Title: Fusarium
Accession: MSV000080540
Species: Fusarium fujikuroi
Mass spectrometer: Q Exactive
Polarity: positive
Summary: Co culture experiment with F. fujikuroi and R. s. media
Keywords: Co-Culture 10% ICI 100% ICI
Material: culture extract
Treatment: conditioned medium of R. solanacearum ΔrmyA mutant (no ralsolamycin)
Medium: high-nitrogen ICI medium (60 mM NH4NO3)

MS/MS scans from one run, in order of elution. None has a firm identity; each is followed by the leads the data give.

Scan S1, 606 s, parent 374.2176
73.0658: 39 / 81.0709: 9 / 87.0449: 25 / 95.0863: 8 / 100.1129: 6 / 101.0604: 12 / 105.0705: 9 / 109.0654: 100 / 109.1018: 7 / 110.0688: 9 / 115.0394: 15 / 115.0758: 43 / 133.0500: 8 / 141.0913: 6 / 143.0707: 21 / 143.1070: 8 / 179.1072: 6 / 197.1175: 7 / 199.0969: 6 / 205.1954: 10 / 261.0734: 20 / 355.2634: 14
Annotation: Candidate ion formulas, none certain: C18H32NO7+ 0.57. Assuming C18H32NO7+: fragment formulas: 205.1954 C15H25+, 199.0969 C10H15O4+, 197.1175 C11H17O3+, 179.1072 C11H15O2+, 143.1070 C8H15O2+, 141.0913 C8H13O2+, 133.0500 C5H9O4+, 115.0758 C6H11O2+, 115.0394 C5H7O3+, 109.1018 C8H13+, 109.0654 C7H9O+, 105.0705 C8H9+, 101.0604 C5H9O2+, 95.0863 C7H11+, 87.0449 C4H7O2+, 81.0709 C6H9+, 73.0658 C4H9O+. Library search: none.

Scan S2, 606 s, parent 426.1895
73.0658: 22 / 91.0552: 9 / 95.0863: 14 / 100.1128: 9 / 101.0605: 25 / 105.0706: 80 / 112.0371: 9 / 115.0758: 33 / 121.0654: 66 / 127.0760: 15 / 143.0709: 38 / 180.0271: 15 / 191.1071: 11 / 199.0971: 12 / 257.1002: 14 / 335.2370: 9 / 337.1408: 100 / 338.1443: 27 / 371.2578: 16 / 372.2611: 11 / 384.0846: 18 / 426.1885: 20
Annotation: C22H29NNaO6+; most likely C22H29NO6 as [M+Na]+. No structure assigned. This scan alone may not settle the call. Estimated probability 0.78.
Peak formulas, by exact mass: 426.1885 C22H29NNaO6+ (precursor) | 337.1408 C19H22NaO4+ (C3H7NO2 lost) | 257.1002 C10H18NaO6+ (C12H11N lost) | 199.0971 C10H15O4+ | 191.1071 C12H15O2+ | 180.0271 C6H7NNaO4+ | 127.0760 C7H11O2+ | 121.0654 C8H9O+ | 115.0758 C6H11O2+ | 112.0371 C3H7NNaO2+ | 105.0706 C8H9+ | 101.0605 C5H9O2+ | 100.1128 C6H14N+ | 95.0863 C7H11+ | 91.0552 C7H7+ | 73.0658 C4H9O+

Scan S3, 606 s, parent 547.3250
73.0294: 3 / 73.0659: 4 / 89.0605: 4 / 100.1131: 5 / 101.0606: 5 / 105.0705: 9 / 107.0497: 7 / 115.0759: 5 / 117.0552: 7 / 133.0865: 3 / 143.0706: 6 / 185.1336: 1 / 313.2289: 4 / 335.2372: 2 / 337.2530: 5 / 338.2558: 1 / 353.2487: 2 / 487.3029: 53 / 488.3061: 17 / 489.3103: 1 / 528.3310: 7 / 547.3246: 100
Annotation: C29H48NaO8+; most likely C29H48O8 as [M+Na]+. No structure assigned. This scan alone may not settle the call. Estimated probability 0.87.
Peak formulas, by exact mass: 547.3246 C29H48NaO8+ (precursor) | 487.3029 C27H44NaO6+ (C2H4O2 lost) | 353.2487 C22H34NaO2+ (C7H14O6 lost) | 337.2530 C22H34NaO+ | 335.2372 C22H32NaO+ | 117.0552 C5H9O3+ | 115.0759 C6H11O2+ | 107.0497 C7H7O+ | 105.0705 C8H9+ | 101.0606 C5H9O2+ | 73.0659 C4H9O+ | 73.0294 C3H5O2+

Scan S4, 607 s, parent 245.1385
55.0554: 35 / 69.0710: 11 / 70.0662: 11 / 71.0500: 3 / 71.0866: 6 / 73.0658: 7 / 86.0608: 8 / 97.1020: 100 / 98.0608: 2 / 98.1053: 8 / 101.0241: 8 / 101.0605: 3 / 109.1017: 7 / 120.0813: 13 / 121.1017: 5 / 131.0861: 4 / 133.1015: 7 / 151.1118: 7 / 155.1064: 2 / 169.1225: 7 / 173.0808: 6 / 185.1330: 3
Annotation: Fragments with one fitting formula: 120.0813 C8H10N+, 109.1017 C8H13+, 101.0241 C4H5O3+, 97.1020 C7H13+, 86.0608 C4H8NO+, 73.0658 C4H9O+, 71.0866 C5H11+, 70.0662 C4H8N+, 69.0710 C5H9+, 55.0554 C4H7+. No formula scored well. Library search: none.

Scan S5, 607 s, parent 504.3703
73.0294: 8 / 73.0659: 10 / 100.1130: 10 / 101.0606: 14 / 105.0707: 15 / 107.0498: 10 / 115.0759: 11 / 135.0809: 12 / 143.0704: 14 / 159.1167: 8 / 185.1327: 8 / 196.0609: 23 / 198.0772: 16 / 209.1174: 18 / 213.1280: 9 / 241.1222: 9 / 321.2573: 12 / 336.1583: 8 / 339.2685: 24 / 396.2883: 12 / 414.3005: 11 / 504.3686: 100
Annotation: Tentative composition C30H50NO5+. This scan alone may not settle the call. Estimated probability 0.74.
Peak formulas, by exact mass: 504.3686 C30H50NO5+ (precursor) | 414.3005 C26H40NO3+ (C4H10O2 lost) | 396.2883 C23H40O5+• | 339.2685 C24H35O+ (C6H15NO4 lost) | 241.1222 C16H17O2+ | 213.1280 C15H17O+ | 209.1174 C12H17O3+ | 198.0772 C9H12NO4+ | 196.0609 C9H10NO4+ | 185.1327 C14H17+ | 159.1167 C12H15+ | 135.0809 C9H11O+ | 115.0759 C6H11O2+ | 107.0498 C7H7O+ | 105.0707 C8H9+ | 101.0606 C5H9O2+ | 100.1130 C6H14N+ | 73.0659 C4H9O+ | 73.0294 C3H5O2+

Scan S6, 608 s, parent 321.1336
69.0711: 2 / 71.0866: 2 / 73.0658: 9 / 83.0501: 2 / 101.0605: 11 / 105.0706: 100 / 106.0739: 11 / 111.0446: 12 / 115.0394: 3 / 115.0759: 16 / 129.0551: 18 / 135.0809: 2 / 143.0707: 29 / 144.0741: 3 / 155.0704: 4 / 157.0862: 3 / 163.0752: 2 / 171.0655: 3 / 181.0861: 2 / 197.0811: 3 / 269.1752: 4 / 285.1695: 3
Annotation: C17H21O6+; most likely C17H20O6 as [M+H]+. No structure assigned. Estimated probability 0.75.
Peak formulas, by exact mass: 155.0704 C8H11O3+ (C9H10O3 lost) | 129.0551 C6H9O3+ (C11H12O3 lost) | 115.0759 C6H11O2+ | 111.0446 C6H7O2+ | 105.0706 C8H9+ | 101.0605 C5H9O2+ | 73.0658 C4H9O+

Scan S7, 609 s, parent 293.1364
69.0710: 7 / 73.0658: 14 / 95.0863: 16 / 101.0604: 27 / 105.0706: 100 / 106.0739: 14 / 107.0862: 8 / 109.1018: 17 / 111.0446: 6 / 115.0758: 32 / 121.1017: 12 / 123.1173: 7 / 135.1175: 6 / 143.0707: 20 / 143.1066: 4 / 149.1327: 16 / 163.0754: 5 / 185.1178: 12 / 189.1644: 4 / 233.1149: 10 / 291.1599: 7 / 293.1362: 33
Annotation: C14H22NaO5+; most likely C14H22O5 as [M+Na]+. No structure assigned. This scan alone may not settle the call. Estimated probability 0.86.
Peak formulas, by exact mass: 293.1362 C14H22NaO5+ (precursor) | 233.1149 C12H18NaO3+ (C2H4O2 lost) | 185.1178 C10H17O3+ (C4H5NaO2 lost) | 163.0754 C10H11O2+ (C4H11NaO3 lost) | 149.1327 C11H17+ (C3H5NaO5 lost) | 143.1066 C8H15O2+ (C6H7NaO3 lost) | 135.1175 C10H15+ (C4H7NaO5 lost) | 123.1173 C9H15+ (C5H7NaO5 lost) | 121.1017 C9H13+ (C5H9NaO5 lost) | 115.0758 C6H11O2+ (C8H11NaO3 lost) | 111.0446 C6H7O2+ (C8H15NaO3 lost) | 109.1018 C8H13+ (C6H9NaO5 lost) | 107.0862 C8H11+ (C6H11NaO5 lost) | 105.0706 C8H9+ (C6H13NaO5 lost) | 101.0604 C5H9O2+ (C9H13NaO3 lost) | 95.0863 C7H11+ (C7H11NaO5 lost) | 73.0658 C4H9O+ | 69.0710 C5H9+

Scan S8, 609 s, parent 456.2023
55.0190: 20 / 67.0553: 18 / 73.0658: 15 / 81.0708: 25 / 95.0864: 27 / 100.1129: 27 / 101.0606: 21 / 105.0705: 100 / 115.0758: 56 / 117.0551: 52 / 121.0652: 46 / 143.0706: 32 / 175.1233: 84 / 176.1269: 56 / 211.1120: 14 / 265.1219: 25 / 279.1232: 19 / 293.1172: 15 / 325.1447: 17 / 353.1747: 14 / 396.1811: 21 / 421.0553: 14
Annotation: Tentative composition C25H30NO7+. Another ion of the same compound would help confirm this. Estimated probability 0.63.
Peak formulas, by exact mass: 396.1811 C23H26NO5+ (C2H4O2 lost) | 353.1747 C22H25O4+ (C3H5NO3 lost) | 325.1447 C20H21O4+ (C5H9NO3 lost) | 293.1172 C19H17O3+ (C6H13NO4 lost) | 279.1232 C15H19O5+ (C10H11NO2 lost) | 265.1219 C18H17O2+ (C7H13NO5 lost) | 211.1120 C15H15O+ | 121.0652 C8H9O+ | 117.0551 C5H9O3+ | 115.0758 C6H11O2+ | 105.0705 C8H9+ | 101.0606 C5H9O2+ | 100.1129 C6H14N+ | 95.0864 C7H11+ | 81.0708 C6H9+ | 73.0658 C4H9O+ | 67.0553 C5H7+ | 55.0190 C3H3O+

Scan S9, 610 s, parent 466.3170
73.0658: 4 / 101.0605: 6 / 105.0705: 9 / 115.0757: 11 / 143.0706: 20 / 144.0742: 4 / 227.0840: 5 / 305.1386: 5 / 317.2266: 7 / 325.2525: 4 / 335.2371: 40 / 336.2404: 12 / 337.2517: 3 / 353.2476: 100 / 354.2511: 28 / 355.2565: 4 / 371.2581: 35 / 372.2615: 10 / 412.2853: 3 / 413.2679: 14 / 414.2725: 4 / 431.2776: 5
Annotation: C26H44NO6+; most likely C26H40O6 as [M+NH4]+. No structure assigned. Likely class: Steroids and steroid derivatives. Estimated probability 0.82.
Peak formulas, by exact mass: 413.2679 C26H37O4+ (2 H2O + NH3 lost) | 371.2581 C24H35O3+ (C2H9NO3 lost) | 353.2476 C24H33O2+ (C2H11NO4 lost) | 335.2371 C24H31O+ (C2H13NO5 lost) | 325.2525 C23H33O+ (C3H11NO5 lost) | 317.2266 C24H29+ (C2H15NO6 lost) | 115.0757 C6H11O2+ | 105.0705 C8H9+ | 101.0605 C5H9O2+ | 73.0658 C4H9O+

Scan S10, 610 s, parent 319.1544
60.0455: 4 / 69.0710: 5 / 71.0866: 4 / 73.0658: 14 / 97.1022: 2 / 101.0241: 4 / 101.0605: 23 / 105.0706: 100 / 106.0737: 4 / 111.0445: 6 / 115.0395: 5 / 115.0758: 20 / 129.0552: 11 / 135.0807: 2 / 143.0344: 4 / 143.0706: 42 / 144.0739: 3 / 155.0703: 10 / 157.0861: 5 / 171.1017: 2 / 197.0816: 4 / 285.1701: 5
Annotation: Tentative composition C18H23O5+. Another ion of the same compound would help confirm this. Estimated probability 0.67.
Peak formulas, by exact mass: 197.0816 C10H13O4+ (C8H10O lost) | 157.0861 C8H13O3+ (C10H10O2 lost) | 155.0703 C8H11O3+ (C10H12O2 lost) | 129.0552 C6H9O3+ (C12H14O2 lost) | 115.0758 C6H11O2+ | 115.0395 C5H7O3+ | 111.0445 C6H7O2+ | 105.0706 C8H9+ | 101.0605 C5H9O2+ | 73.0658 C4H9O+ | 71.0866 C5H11+ | 69.0710 C5H9+

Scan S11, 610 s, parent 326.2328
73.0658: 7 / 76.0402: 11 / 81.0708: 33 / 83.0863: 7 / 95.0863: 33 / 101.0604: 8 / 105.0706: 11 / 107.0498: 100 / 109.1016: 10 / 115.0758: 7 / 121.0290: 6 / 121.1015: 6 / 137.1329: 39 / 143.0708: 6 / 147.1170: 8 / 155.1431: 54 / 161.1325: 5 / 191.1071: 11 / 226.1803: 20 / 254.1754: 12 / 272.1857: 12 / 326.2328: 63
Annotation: C18H32NO4+; most likely C18H31NO4 as [M+H]+. No structure assigned. Estimated probability 0.84.
Peak formulas, by exact mass: 326.2328 C18H32NO4+ (precursor) | 272.1857 C14H26NO4+ (C4H6 lost) | 254.1754 C14H24NO3+ (C4H8O lost) | 226.1803 C13H24NO2+ (C5H8O2 lost) | 161.1325 C12H17+ (C6H15NO4 lost) | 155.1431 C10H19O+ (C8H13NO3 lost) | 147.1170 C11H15+ (C7H17NO4 lost) | 137.1329 C10H17+ (C8H15NO4 lost) | 121.1015 C9H13+ | 121.0290 C7H5O2+ | 115.0758 C6H11O2+ | 109.1016 C8H13+ | 107.0498 C7H7O+ | 105.0706 C8H9+ | 101.0604 C5H9O2+ | 95.0863 C7H11+ | 83.0863 C6H11+ | 81.0708 C6H9+ | 76.0402 C2H6NO2+ | 73.0658 C4H9O+

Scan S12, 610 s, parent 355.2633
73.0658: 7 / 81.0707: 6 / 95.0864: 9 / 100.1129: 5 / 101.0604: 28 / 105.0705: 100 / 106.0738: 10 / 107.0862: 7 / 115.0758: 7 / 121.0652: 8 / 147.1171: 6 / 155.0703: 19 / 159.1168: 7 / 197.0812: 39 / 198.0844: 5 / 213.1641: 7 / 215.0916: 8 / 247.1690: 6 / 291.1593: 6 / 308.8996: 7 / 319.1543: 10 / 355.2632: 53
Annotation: C24H35O2+; most likely C24H38O4 as [M+H-2H2O]+. No structure assigned. Estimated probability 0.78.
Peak formulas, by exact mass: 355.2632 C24H35O2+ (precursor) | 247.1690 C16H23O2+ (C8H12 lost) | 213.1641 C16H21+ (C8H14O2 lost) | 159.1168 C12H15+ (C12H20O2 lost) | 147.1171 C11H15+ | 121.0652 C8H9O+ | 115.0758 C6H11O2+ | 107.0862 C8H11+ | 105.0705 C8H9+ | 101.0604 C5H9O2+ | 95.0864 C7H11+ | 81.0707 C6H9+ | 73.0658 C4H9O+

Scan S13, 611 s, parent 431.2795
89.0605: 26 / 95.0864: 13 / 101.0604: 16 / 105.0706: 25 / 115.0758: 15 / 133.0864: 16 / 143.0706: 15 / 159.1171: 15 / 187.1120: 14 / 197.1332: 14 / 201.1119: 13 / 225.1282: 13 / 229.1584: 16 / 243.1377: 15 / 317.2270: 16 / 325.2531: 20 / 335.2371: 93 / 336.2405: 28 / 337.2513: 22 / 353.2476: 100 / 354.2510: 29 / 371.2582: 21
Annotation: Tentative composition C26H39O5+. Estimated probability 0.61.
Peak formulas, by exact mass: 371.2582 C24H35O3+ (C2H4O2 lost) | 353.2476 C24H33O2+ (C2H6O3 lost) | 335.2371 C24H31O+ (C2H8O4 lost) | 325.2531 C23H33O+ (C3H6O4 lost) | 317.2270 C24H29+ (C2H10O5 lost) | 243.1377 C16H19O2+ (C10H20O3 lost) | 229.1584 C16H21O+ | 225.1282 C16H17O+ | 201.1119 C10H17O4+ | 197.1332 C15H17+ | 187.1120 C13H15O+ | 159.1171 C12H15+ | 115.0758 C6H11O2+ | 105.0706 C8H9+ | 101.0604 C5H9O2+ | 95.0864 C7H11+

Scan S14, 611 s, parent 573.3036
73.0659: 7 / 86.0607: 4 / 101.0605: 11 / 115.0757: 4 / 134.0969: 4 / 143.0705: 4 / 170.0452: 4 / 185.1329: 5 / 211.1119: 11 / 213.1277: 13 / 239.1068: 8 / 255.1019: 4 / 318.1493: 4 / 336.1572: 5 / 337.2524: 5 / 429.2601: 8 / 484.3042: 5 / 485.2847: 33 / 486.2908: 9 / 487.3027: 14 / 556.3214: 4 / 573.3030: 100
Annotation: Tentative composition C30H46NaO9+. Another ion of the same compound would help confirm this. Estimated probability 0.67.
Peak formulas, by exact mass: 573.3030 C30H46NaO9+ (precursor) | 487.3027 C27H44NaO6+ (C3H2O3 lost) | 429.2601 C24H38NaO5+ (C6H8O4 lost) | 318.1493 C18H22O5+• | 255.1019 C16H15O3+ | 213.1277 C15H17O+ | 211.1119 C15H15O+ | 185.1329 C14H17+ | 115.0757 C6H11O2+ | 101.0605 C5H9O2+ | 73.0659 C4H9O+

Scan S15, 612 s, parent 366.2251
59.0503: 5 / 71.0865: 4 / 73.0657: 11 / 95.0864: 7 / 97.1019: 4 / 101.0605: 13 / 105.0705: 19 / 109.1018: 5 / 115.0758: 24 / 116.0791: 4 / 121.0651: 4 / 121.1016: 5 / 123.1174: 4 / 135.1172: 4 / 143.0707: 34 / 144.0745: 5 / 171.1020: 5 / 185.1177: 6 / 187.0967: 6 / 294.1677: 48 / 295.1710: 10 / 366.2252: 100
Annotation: Fragments with one fitting formula: 135.1172 C10H15+, 123.1174 C9H15+, 121.1016 C9H13+, 109.1018 C8H13+, 105.0705 C8H9+, 101.0605 C5H9O2+, 97.1019 C7H13+, 95.0864 C7H11+, 73.0657 C4H9O+, 71.0865 C5H11+, 59.0503 C3H7O+. No formula scored well. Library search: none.

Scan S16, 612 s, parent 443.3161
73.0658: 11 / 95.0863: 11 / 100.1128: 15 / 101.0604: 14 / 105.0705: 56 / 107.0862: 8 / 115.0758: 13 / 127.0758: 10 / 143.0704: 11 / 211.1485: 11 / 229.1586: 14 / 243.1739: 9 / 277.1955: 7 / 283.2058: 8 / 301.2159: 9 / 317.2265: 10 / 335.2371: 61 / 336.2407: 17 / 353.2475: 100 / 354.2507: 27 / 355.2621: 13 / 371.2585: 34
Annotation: Tentative composition C28H43O4+. Estimated probability 0.75.
Peak formulas, by exact mass: 371.2585 C24H35O3+ (C4H8O lost) | 353.2475 C24H33O2+ (C4H10O2 lost) | 301.2159 C20H29O2+ (C8H14O2 lost) | 283.2058 C20H27O+ (C8H16O3 lost) | 243.1739 C17H23O+ | 229.1586 C16H21O+ | 211.1485 C16H19+ | 127.0758 C7H11O2+ | 115.0758 C6H11O2+ | 107.0862 C8H11+ | 105.0705 C8H9+ | 101.0604 C5H9O2+ | 95.0863 C7H11+ | 73.0658 C4H9O+

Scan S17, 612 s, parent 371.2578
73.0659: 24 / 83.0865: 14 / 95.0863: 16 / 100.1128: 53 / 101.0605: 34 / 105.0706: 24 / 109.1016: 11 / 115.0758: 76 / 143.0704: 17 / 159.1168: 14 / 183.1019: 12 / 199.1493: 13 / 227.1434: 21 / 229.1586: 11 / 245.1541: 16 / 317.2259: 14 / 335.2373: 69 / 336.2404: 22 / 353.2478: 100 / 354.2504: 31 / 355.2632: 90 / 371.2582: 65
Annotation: C24H35O3+; most likely C24H38O5 as [M+H-2H2O]+. No structure assigned. Likely class: Steroids and steroid derivatives. Estimated probability 0.76.
Ranked candidates for C24H38O5 [M+H-2H2O]+: 7-Ketodeoxycholic acid, CC(CCC(=O)O)C1CCC2C3C(=O)CC4CC(O)CCC4(C)C3CC(O)C12C (0.12) | none of these (0.88)
Peak formulas, by exact mass: 371.2582 C24H35O3+ (precursor) | 353.2478 C24H33O2+ (H2O lost) | 335.2373 C24H31O+ (2 H2O lost) | 317.2259 C24H29+ (3 H2O lost) | 245.1541 C16H21O2+ (C8H14O lost) | 229.1586 C16H21O+ (C8H14O2 lost) | 227.1434 C16H19O+ (C8H16O2 lost) | 199.1493 C15H19+ (C9H16O3 lost) | 183.1019 C10H15O3+ (C14H20 lost) | 159.1168 C12H15+ | 115.0758 C6H11O2+ | 109.1016 C8H13+ | 105.0706 C8H9+ | 101.0605 C5H9O2+ | 95.0863 C7H11+ | 83.0865 C6H11+ | 73.0659 C4H9O+

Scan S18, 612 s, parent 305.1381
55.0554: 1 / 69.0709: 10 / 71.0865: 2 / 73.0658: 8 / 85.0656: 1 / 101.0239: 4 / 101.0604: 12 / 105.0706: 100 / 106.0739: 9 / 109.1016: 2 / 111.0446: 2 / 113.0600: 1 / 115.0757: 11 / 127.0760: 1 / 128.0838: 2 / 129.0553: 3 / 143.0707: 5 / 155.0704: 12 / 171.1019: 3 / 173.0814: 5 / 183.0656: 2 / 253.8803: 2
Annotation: C17H21O5+; most likely C17H20O5 as [M+H]+. No structure assigned. Estimated probability 0.84.
Peak formulas, by exact mass: 173.0814 C8H13O4+ (C9H8O lost) | 155.0704 C8H11O3+ (C9H10O2 lost) | 115.0757 C6H11O2+ (C11H10O3 lost) | 105.0706 C8H9+ | 101.0604 C5H9O2+ | 73.0658 C4H9O+ | 69.0709 C5H9+

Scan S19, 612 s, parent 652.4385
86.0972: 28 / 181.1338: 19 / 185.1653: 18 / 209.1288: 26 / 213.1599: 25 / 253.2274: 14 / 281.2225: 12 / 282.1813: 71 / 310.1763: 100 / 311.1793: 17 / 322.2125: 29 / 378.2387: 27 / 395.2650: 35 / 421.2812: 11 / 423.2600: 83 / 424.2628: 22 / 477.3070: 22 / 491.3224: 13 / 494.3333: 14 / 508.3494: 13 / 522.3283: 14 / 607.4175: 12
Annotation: C32H58N7O7+; most likely C32H54N6O7 as [M+NH4]+. No structure assigned. Estimated probability 0.77.
Peak formulas, by exact mass: 607.4175 C31H55N6O6+ (CH3NO lost) | 522.3283 C26H44N5O6+ (C6H14N2O lost) | 310.1763 C15H24N3O4+ | 282.1813 C14H24N3O3+ | 281.2225 C16H29N2O2+ | 253.2274 C15H29N2O+ | 213.1599 C11H21N2O2+ | 209.1288 C11H17N2O2+ | 185.1653 C10H21N2O+ | 181.1338 C10H17N2O+ | 86.0972 C5H12N+

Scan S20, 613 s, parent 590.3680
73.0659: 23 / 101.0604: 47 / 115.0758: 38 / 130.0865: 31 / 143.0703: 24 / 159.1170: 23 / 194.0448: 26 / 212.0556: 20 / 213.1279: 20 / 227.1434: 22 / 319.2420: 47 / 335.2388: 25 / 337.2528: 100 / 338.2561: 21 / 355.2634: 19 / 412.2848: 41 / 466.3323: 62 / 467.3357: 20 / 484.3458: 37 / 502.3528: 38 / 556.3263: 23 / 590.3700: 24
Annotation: C33H52NO8+; most likely C33H51NO8 as [M+H]+. No structure assigned. Likely class: Steroids and steroid derivatives. Estimated probability 0.85.
Ranked candidates for C33H51NO8 [M+H]+: CC(CCC(=O)NCC(=O)O)C1CCC2C3C(=O)CC4CC(OC(=O)CCCCCC(=O)O)CCC4(C)C3CCC12C (in silico) (0.10) | none of these (0.90)
Peak formulas, by exact mass: 590.3700 C33H52NO8+ (precursor) | 556.3263 C32H46NO7+ (CH6O lost) | 502.3528 C30H48NO5+ (C3H4O3 lost) | 484.3458 C30H46NO4+ (C3H6O4 lost) | 466.3323 C30H44NO3+ (C3H8O5 lost) | 412.2848 C26H38NO3+ (C7H14O5 lost) | 355.2634 C24H35O2+ | 337.2528 C24H33O+ | 335.2388 C24H31O+ | 319.2420 C24H31+ | 227.1434 C16H19O+ | 213.1279 C15H17O+ | 212.0556 C9H10NO5+ | 194.0448 C9H8NO4+ | 159.1170 C12H15+ | 130.0865 C6H12NO2+ | 115.0758 C6H11O2+ | 101.0604 C5H9O2+ | 73.0659 C4H9O+

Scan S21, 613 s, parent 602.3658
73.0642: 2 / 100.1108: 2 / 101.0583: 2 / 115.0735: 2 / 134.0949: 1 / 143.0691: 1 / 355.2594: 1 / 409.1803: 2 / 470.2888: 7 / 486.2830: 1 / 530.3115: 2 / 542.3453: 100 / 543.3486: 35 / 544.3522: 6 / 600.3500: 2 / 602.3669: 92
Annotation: Tentative composition C32H53NNaO8+. This scan alone may not settle the call. Estimated probability 0.71.
Peak formulas, by exact mass: 602.3669 C32H53NNaO8+ (precursor) | 542.3453 C30H49NNaO6+ (C2H4O2 lost) | 470.2888 C26H41NNaO5+ (C6H12O3 lost)

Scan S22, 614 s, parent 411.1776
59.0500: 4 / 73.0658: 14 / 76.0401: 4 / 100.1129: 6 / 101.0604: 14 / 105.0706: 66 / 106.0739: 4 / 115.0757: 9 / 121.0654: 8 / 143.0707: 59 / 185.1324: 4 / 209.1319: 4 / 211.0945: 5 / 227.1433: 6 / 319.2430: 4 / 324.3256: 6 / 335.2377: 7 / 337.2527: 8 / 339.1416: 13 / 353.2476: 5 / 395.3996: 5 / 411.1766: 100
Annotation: Tentative composition C22H28NaO6+. Estimated probability 0.73.
Peak formulas, by exact mass: 411.1766 C22H28NaO6+ (precursor) | 227.1433 C16H19O+ (C6H9NaO5 lost) | 211.0945 C9H16NaO4+ | 185.1324 C14H17+ | 121.0654 C8H9O+ | 115.0757 C6H11O2+ | 105.0706 C8H9+ | 101.0604 C5H9O2+ | 73.0658 C4H9O+ | 59.0500 C3H7O+
